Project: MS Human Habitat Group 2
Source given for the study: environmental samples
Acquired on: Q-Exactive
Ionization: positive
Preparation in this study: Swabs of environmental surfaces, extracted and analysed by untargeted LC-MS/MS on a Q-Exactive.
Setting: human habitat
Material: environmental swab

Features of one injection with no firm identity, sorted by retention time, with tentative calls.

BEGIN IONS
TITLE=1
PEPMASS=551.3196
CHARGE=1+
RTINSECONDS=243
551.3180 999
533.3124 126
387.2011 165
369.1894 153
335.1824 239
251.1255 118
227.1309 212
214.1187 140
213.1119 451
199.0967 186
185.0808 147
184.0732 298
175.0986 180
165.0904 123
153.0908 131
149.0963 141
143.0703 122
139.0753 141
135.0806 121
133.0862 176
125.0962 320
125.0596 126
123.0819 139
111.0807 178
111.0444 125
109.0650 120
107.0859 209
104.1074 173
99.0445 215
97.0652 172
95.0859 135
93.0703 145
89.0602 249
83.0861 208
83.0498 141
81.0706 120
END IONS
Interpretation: Low-mass fragments fit 149.0963 C10H13O+, 143.0703 C7H11O3+, 135.0806 C9H11O+, 125.0962 C8H13O+, 111.0807 C7H11O+, 111.0444 C6H7O2+, 109.0650 C7H9O+, 107.0859 C8H11+, 104.1074 C5H14NO+, 99.0445 C5H7O2+, 97.0652 C6H9O+, 95.0859 C7H11+, 93.0703 C7H9+, 89.0602 C4H9O2+, 83.0861 C6H11+, 83.0498 C5H7O+, 81.0706 C6H9+. Often a marker: 104.1074 (choline), 89.0602 (polyethylene glycol unit); isomers are possible.

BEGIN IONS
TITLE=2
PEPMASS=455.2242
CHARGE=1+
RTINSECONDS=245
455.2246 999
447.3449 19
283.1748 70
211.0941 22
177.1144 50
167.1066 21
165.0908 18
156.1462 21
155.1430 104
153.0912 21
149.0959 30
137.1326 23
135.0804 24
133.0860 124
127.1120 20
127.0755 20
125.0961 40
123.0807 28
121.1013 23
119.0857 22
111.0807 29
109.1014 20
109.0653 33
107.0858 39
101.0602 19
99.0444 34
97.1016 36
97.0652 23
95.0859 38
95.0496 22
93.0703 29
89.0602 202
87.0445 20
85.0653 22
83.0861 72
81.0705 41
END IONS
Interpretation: Best ion formula, uncertain: C21H36NaO9+.
Assigned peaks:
- 81.0705 = C6H9+
- 83.0861 = C6H11+
- 85.0653 = C5H9O+
- 87.0445 = C4H7O2+
- 89.0602 = C4H9O2+
- 93.0703 = C7H9+
- 95.0496 = C6H7O+
- 95.0859 = C7H11+
- 97.0652 = C6H9O+
- 97.1016 = C7H13+
- 99.0444 = C5H7O2+
- 101.0602 = C5H9O2+
- 107.0858 = C8H11+
- 109.0653 = C7H9O+
- 109.1014 = C8H13+
- 111.0807 = C7H11O+
- 119.0857 = C9H11+
- 121.1013 = C9H13+
- 123.0807 = C8H11O+
- 125.0961 = C8H13O+
- 127.0755 = C7H11O2+
- 127.1120 = C8H15O+
- 135.0804 = C9H11O+
- 137.1326 = C10H17+
- 149.0959 = C10H13O+
- 153.0912 = C9H13O2+
- 155.1430 = C10H19O+
- 165.0908 = C10H13O2+
- 167.1066 = C10H15O2+
- 211.0941 = C9H16NaO4+
- 283.1748 = C12H27O7+
- 455.2246 = C21H36NaO9+ precursor

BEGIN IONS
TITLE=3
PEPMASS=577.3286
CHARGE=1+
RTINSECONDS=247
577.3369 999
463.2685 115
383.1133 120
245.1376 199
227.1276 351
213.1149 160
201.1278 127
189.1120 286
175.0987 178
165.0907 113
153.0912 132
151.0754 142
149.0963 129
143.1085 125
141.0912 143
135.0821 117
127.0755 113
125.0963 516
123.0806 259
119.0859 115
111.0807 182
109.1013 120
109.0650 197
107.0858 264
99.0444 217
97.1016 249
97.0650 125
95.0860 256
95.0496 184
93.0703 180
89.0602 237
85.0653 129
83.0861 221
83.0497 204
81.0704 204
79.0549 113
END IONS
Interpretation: Low-mass fragments fit 149.0963 C10H13O+, 141.0912 C8H13O2+, 127.0755 C7H11O2+, 125.0963 C8H13O+, 123.0806 C8H11O+, 119.0859 C9H11+, 111.0807 C7H11O+, 109.1013 C8H13+, 109.0650 C7H9O+, 107.0858 C8H11+, 99.0444 C5H7O2+, 97.1016 C7H13+, 97.0650 C6H9O+, 95.0860 C7H11+, 95.0496 C6H7O+, 93.0703 C7H9+, 89.0602 C4H9O2+, 85.0653 C5H9O+, 83.0861 C6H11+, 83.0497 C5H7O+, 81.0704 C6H9+, 79.0549 C6H7+. Often a marker: 89.0602 (polyethylene glycol unit); isomers are possible.

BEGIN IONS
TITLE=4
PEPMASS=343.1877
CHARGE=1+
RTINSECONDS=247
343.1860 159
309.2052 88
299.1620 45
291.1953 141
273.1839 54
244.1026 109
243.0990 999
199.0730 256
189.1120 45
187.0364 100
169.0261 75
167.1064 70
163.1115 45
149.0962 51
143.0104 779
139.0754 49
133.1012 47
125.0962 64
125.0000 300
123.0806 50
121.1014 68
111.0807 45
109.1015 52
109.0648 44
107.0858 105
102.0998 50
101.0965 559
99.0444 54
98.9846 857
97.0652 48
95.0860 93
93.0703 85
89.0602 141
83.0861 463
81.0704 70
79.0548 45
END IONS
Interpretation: Tentatively bis(2-butoxyethyl) 2-hydroxyethyl phosphate, CCCCOCCOP(=O)(OCCO)OCCOCCCC (C14H31O7P, [M+H]+). Likely class: Organic phosphoric acids and derivatives. Estimated probability 0.60.
Assigned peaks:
- 79.0548 = C6H7+
- 81.0704 = C6H9+
- 83.0861 = C6H11+
- 89.0602 = C4H9O2+
- 93.0703 = C7H9+
- 95.0860 = C7H11+
- 97.0652 = C6H9O+
- 98.9846 = H4O4P+
- 99.0444 = C5H7O2+
- 101.0965 = C6H13O+
- 107.0858 = C8H11+
- 109.0648 = C7H9O+
- 109.1015 = C8H13+
- 111.0807 = C7H11O+
- 121.1014 = C9H13+
- 123.0806 = C8H11O+
- 125.0000 = C2H6O4P+
- 125.0962 = C8H13O+
- 139.0754 = C8H11O2+
- 143.0104 = C2H8O5P+
- 149.0962 = C10H13O+
- 163.1115 = C11H15O+
- 167.1064 = C10H15O2+
- 169.0261 = C4H10O5P+
- 187.0364 = C4H12O6P+
- 189.1120 = C9H17O4+
- 199.0730 = C6H16O5P+
- 243.0990 = C8H20O6P+
- 299.1620 = C12H28O6P+ loss of C2H4O
- 343.1860 = C14H32O7P+ precursor
Ranked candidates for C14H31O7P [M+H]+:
- bis(2-butoxyethyl) 2-hydroxyethyl phosphate, CCCCOCCOP(=O)(OCCO)OCCOCCCC, p=60%
- CCCCOCCOCCOP(=O)(O)OCCOCCCC (in silico), p=5%
- other, p=35%

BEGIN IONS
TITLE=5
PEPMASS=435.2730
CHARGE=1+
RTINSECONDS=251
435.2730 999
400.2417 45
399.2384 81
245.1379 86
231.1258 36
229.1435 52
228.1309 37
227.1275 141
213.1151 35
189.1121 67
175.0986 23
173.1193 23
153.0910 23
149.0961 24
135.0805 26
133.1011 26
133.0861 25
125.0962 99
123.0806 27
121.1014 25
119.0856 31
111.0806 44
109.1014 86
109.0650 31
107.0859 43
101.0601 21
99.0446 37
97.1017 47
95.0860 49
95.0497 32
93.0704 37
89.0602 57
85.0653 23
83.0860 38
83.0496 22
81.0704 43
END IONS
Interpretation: Low-mass fragments fit 135.0805 C9H11O+, 125.0962 C8H13O+, 123.0806 C8H11O+, 121.1014 C9H13+, 119.0856 C9H11+, 111.0806 C7H11O+, 109.1014 C8H13+, 109.0650 C7H9O+, 107.0859 C8H11+, 101.0601 C5H9O2+, 99.0446 C5H7O2+, 97.1017 C7H13+, 95.0860 C7H11+, 95.0497 C6H7O+, 93.0704 C7H9+, 89.0602 C4H9O2+, 85.0653 C5H9O+, 83.0860 C6H11+, 83.0496 C5H7O+, 81.0704 C6H9+. Often a marker: 89.0602 (polyethylene glycol unit); isomers are possible.

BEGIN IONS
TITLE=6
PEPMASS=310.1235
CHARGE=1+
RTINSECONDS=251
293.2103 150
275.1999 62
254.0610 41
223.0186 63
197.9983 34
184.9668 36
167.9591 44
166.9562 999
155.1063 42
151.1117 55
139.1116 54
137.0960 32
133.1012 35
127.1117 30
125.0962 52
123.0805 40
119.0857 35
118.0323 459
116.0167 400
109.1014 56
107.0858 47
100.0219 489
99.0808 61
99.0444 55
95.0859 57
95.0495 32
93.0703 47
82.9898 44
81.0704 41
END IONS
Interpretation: Low-mass fragments fit 125.0962 C8H13O+, 109.1014 C8H13+, 99.0808 C6H11O+, 99.0444 C5H7O2+, 95.0859 C7H11+.

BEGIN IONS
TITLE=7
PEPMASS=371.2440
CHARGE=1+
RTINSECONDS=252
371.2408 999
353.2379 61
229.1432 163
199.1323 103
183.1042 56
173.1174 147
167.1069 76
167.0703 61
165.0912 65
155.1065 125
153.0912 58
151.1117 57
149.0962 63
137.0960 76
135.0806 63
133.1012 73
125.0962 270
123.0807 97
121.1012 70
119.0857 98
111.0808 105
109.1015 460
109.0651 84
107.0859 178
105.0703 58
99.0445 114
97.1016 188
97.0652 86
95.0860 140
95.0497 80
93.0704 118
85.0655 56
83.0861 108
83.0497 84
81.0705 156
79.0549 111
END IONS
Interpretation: Low-mass fragments fit 149.0962 C10H13O+, 135.0806 C9H11O+, 125.0962 C8H13O+, 123.0807 C8H11O+, 121.1012 C9H13+, 119.0857 C9H11+, 111.0808 C7H11O+, 109.1015 C8H13+, 109.0651 C7H9O+, 107.0859 C8H11+, 105.0703 C8H9+, 99.0445 C5H7O2+, 97.1016 C7H13+, 97.0652 C6H9O+, 95.0860 C7H11+, 95.0497 C6H7O+, 93.0704 C7H9+, 85.0655 C5H9O+, 83.0861 C6H11+, 83.0497 C5H7O+, 81.0705 C6H9+, 79.0549 C6H7+. Formula candidates: C20H35O6+ 0.50; C21H31N4O2+ 0.09. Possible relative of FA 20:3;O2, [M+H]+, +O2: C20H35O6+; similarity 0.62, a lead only.

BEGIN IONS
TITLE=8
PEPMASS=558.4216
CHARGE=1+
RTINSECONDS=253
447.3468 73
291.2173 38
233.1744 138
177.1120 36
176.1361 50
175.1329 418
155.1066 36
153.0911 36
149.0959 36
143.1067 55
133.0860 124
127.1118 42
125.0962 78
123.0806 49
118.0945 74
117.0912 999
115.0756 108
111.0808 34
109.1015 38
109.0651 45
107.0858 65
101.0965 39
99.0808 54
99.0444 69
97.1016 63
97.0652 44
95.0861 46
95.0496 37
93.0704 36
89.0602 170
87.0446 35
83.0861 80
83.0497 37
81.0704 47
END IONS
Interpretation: Likely PPG (9), CC(O)COC(C)COC(C)COC(C)COC(C)COC(C)COC(C)COC(C)COC(C)CO (C27H56O10, [M+NH4]+). Estimated probability 0.81.
Assigned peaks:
- 81.0704 = C6H9+
- 83.0861 = C6H11+
- 89.0602 = C4H9O2+ (*COC(C)CO)
- 95.0861 = C7H11+
- 97.0652 = C6H9O+
- 97.1016 = C7H13+
- 99.0444 = C5H7O2+
- 99.0808 = C6H11O+
- 107.0858 = C8H11+
- 109.0651 = C7H9O+
- 115.0756 = C6H11O2+
- 117.0912 = C6H13O2+
- 123.0806 = C8H11O+
- 125.0962 = C8H13O+
- 127.1118 = C8H15O+
- 143.1067 = C8H15O2+
- 175.1329 = C9H19O3+
- 233.1744 = C12H25O4+
Ranked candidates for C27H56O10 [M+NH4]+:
- PPG (9), CC(O)COC(C)COC(C)COC(C)COC(C)COC(C)COC(C)COC(C)COC(C)CO, p=81%
- other, p=19%

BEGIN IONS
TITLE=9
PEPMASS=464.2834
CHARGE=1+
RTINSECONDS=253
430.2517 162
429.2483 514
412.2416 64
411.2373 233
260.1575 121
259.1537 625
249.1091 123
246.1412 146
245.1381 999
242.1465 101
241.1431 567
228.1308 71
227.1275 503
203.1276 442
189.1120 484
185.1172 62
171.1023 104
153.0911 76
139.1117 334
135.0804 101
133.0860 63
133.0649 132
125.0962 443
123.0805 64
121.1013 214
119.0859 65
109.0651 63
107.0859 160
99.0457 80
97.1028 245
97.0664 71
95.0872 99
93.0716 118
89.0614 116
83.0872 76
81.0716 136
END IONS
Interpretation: Best ion formula, uncertain: C22H42NO9+.
Assigned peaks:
- 107.0859 = C8H11+
- 109.0651 = C7H9O+
- 119.0859 = C9H11+
- 121.1013 = C9H13+
- 123.0805 = C8H11O+
- 125.0962 = C8H13O+
- 133.0649 = C9H9O+
- 135.0804 = C9H11O+
- 139.1117 = C9H15O+
- 153.0911 = C9H13O2+
- 171.1023 = C9H15O3+
- 185.1172 = C10H17O3+
- 189.1120 = C9H17O4+
- 203.1276 = C10H19O4+
- 227.1275 = C12H19O4+
- 241.1431 = C13H21O4+
- 245.1381 = C12H21O5+
- 259.1537 = C13H23O5+
- 411.2373 = C22H35O7+ loss of 2 H2O + NH3
- 429.2483 = C22H37O8+ loss of H2O + NH3

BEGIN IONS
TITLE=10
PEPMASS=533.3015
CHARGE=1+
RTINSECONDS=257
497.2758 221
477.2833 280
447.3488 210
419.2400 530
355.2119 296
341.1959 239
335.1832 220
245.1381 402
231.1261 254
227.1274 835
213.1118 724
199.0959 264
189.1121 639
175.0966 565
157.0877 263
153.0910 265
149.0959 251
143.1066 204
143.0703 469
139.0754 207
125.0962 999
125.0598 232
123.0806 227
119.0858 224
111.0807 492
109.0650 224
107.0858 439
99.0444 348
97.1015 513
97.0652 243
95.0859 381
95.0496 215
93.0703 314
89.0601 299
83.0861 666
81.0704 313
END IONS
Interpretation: Low-mass fragments fit 125.0962 C8H13O+, 125.0598 C7H9O2+, 123.0806 C8H11O+, 119.0858 C9H11+, 111.0807 C7H11O+, 109.0650 C7H9O+, 107.0858 C8H11+, 99.0444 C5H7O2+, 97.1015 C7H13+, 97.0652 C6H9O+, 95.0859 C7H11+, 95.0496 C6H7O+, 93.0703 C7H9+, 89.0601 C4H9O2+, 83.0861 C6H11+, 81.0704 C6H9+. Often a marker: 89.0601 (polyethylene glycol unit); isomers are possible.

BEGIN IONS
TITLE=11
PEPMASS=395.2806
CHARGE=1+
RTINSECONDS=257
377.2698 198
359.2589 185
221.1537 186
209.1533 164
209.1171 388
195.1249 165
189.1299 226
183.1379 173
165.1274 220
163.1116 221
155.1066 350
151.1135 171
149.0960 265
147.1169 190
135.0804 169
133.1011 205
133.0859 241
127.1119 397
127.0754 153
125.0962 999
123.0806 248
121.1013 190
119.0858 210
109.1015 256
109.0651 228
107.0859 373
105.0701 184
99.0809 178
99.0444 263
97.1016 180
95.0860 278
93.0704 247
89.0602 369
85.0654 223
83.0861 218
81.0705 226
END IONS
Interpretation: Mass differences fit H2O to 377.2698, 2 H2O to 359.2589. Formula candidates: C23H39O5+ 0.85. If C23H39O5+: main product ions: 377.2698 C23H37O4+, 359.2589 C23H35O3+, 221.1537 C14H21O2+, 209.1533 C13H21O2+, 209.1171 C12H17O3+, 183.1379 C11H19O2+, 165.1274 C11H17O+, 163.1116 C11H15O+, 155.1066 C9H15O2+, 149.0960 C10H13O+, 147.1169 C11H15+, 135.0804 C9H11O+, 127.1119 C8H15O+, 127.0754 C7H11O2+, 125.0962 C8H13O+, 123.0806 C8H11O+, 121.1013 C9H13+, 119.0858 C9H11+, 109.1015 C8H13+, 109.0651 C7H9O+, 107.0859 C8H11+, 105.0701 C8H9+, 99.0809 C6H11O+, 99.0444 C5H7O2+, 97.1016 C7H13+, 95.0860 C7H11+, 93.0704 C7H9+, 85.0654 C5H9O+, 83.0861 C6H11+, 81.0705 C6H9+. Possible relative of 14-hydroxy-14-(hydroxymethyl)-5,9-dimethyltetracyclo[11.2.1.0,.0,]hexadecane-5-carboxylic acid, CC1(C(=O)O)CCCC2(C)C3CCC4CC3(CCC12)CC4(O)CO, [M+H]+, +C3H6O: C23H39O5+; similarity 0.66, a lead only.

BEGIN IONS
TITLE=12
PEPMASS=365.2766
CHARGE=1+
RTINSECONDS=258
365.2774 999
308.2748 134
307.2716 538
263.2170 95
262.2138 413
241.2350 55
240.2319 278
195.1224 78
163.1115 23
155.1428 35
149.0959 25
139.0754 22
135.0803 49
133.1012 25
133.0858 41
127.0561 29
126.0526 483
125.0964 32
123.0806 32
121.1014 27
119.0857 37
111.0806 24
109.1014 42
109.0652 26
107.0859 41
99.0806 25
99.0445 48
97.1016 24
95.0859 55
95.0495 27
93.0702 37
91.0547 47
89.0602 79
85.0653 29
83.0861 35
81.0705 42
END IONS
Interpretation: Likely Lauramidopropyl betaine, CCCCCCCCCCCC(=O)NCCC[N+](C)(C)CC(=O)[O-] or a close isomer (C19H38N2O3, [M+Na]+). Estimated probability 0.83.
Assigned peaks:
- 81.0705 = C6H9+
- 83.0861 = C6H11+
- 85.0653 = C5H9O+
- 91.0547 = C7H7+
- 93.0702 = C7H9+
- 95.0495 = C6H7O+
- 95.0859 = C7H11+
- 97.1016 = C7H13+
- 99.0445 = C5H7O2+
- 99.0806 = C6H11O+
- 107.0859 = C8H11+
- 109.0652 = C7H9O+
- 109.1014 = C8H13+
- 111.0806 = C7H11O+
- 119.0857 = C9H11+
- 121.1014 = C9H13+
- 123.0806 = C8H11O+
- 125.0964 = C8H13O+
- 126.0526 = C4H9NNaO2+
- 135.0803 = C9H11O+
- 139.0754 = C8H11O2+
- 149.0959 = C10H13O+
- 155.1428 = C10H19O+
- 163.1115 = C11H15O+
- 240.2319 = C15H30NO+
- 262.2138 = C15H29NNaO+
- 307.2716 = C17H36N2NaO+ loss of C2H2O2
- 365.2774 = C19H38N2NaO3+ precursor
Ranked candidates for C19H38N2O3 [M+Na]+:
- Lauramidopropyl betaine, CCCCCCCCCCCC(=O)NCCC[N+](C)(C)CC(=O)[O-], p=83%
- other, p=17%

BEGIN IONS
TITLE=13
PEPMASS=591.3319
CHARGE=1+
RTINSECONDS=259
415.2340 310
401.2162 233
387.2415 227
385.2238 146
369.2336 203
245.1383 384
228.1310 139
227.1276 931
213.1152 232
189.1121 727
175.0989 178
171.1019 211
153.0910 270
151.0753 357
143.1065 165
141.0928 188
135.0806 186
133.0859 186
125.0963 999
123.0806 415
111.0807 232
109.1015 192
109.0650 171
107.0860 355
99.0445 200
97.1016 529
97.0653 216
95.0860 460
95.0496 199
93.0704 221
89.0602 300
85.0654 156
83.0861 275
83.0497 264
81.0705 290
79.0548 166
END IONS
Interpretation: Low-mass fragments fit 171.1019 C9H15O3+, 135.0806 C9H11O+, 125.0963 C8H13O+, 123.0806 C8H11O+, 111.0807 C7H11O+, 109.1015 C8H13+, 109.0650 C7H9O+, 107.0860 C8H11+, 99.0445 C5H7O2+, 97.1016 C7H13+, 97.0653 C6H9O+, 95.0860 C7H11+, 95.0496 C6H7O+, 93.0704 C7H9+, 89.0602 C4H9O2+, 85.0654 C5H9O+, 83.0861 C6H11+, 83.0497 C5H7O+, 81.0705 C6H9+, 79.0548 C6H7+. Often a marker: 89.0602 (polyethylene glycol unit); isomers are possible.

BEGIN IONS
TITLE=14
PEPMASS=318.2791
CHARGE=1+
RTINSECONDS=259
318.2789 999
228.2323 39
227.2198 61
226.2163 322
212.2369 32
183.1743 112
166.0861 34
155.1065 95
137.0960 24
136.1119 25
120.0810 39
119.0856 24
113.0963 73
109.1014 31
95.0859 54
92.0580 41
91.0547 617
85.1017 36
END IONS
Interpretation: C21H36NO+; most likely C21H36NO as [M]+. No structure assigned. Estimated probability 0.87.
Assigned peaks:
- 85.1017 = C6H13+
- 91.0547 = C7H7+
- 95.0859 = C7H11+
- 109.1014 = C8H13+
- 113.0963 = C7H13O+
- 120.0810 = C8H10N+
- 136.1119 = C9H14N+
- 183.1743 = C12H23O+
- 212.2369 = C14H30N+
- 226.2163 = C14H28NO+ loss of C7H8
- 228.2323 = C14H30NO+ loss of C7H6
- 318.2789 = C21H36NO+ precursor
Ranked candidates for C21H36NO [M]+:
- CC(=O)CCCCCCCCCC[N+](C)(C)Cc1ccccc1 (in silico), p=10%
- other, p=90%

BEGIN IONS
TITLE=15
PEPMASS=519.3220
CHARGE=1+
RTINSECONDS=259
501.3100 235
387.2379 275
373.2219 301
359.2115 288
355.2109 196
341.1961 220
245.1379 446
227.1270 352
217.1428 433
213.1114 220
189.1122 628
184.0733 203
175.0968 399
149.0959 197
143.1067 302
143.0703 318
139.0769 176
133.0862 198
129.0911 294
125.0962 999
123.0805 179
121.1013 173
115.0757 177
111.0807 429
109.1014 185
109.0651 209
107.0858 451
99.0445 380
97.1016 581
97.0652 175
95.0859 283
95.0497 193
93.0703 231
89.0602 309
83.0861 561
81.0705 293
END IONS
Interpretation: Low-mass fragments fit 129.0911 C7H13O2+, 125.0962 C8H13O+, 123.0805 C8H11O+, 121.1013 C9H13+, 115.0757 C6H11O2+, 111.0807 C7H11O+, 109.1014 C8H13+, 109.0651 C7H9O+, 107.0858 C8H11+, 99.0445 C5H7O2+, 97.1016 C7H13+, 97.0652 C6H9O+, 95.0859 C7H11+, 95.0497 C6H7O+, 93.0703 C7H9+, 89.0602 C4H9O2+, 83.0861 C6H11+, 81.0705 C6H9+. Often a marker: 89.0602 (polyethylene glycol unit); isomers are possible. Formula candidates: C24H47N4O6S+ 0.12.

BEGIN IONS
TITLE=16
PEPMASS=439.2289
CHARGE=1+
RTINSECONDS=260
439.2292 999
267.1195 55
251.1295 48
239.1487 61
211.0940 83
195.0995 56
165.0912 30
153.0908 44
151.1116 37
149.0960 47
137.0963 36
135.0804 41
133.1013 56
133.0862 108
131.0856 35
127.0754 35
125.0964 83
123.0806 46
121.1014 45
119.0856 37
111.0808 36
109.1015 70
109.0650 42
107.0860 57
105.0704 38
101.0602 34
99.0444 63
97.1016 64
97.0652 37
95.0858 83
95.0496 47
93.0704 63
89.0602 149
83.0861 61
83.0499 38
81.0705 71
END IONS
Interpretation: Best ion formula, uncertain: C21H36NaO8+. A better scan would help confirm this. Estimated probability 0.54.
Assigned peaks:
- 81.0705 = C6H9+
- 83.0499 = C5H7O+
- 83.0861 = C6H11+
- 89.0602 = C4H9O2+
- 93.0704 = C7H9+
- 95.0496 = C6H7O+
- 95.0858 = C7H11+
- 97.0652 = C6H9O+
- 97.1016 = C7H13+
- 99.0444 = C5H7O2+
- 101.0602 = C5H9O2+
- 105.0704 = C8H9+
- 107.0860 = C8H11+
- 109.0650 = C7H9O+
- 109.1015 = C8H13+
- 111.0808 = C7H11O+
- 119.0856 = C9H11+
- 121.1014 = C9H13+
- 123.0806 = C8H11O+
- 125.0964 = C8H13O+
- 127.0754 = C7H11O2+
- 131.0856 = C10H11+
- 135.0804 = C9H11O+
- 137.0963 = C9H13O+
- 149.0960 = C10H13O+
- 151.1116 = C10H15O+
- 153.0908 = C9H13O2+
- 165.0912 = C10H13O2+
- 195.0995 = C9H16NaO3+
- 211.0940 = C9H16NaO4+
- 239.1487 = C10H23O6+
- 267.1195 = C12H20NaO5+
- 439.2292 = C21H36NaO8+ precursor
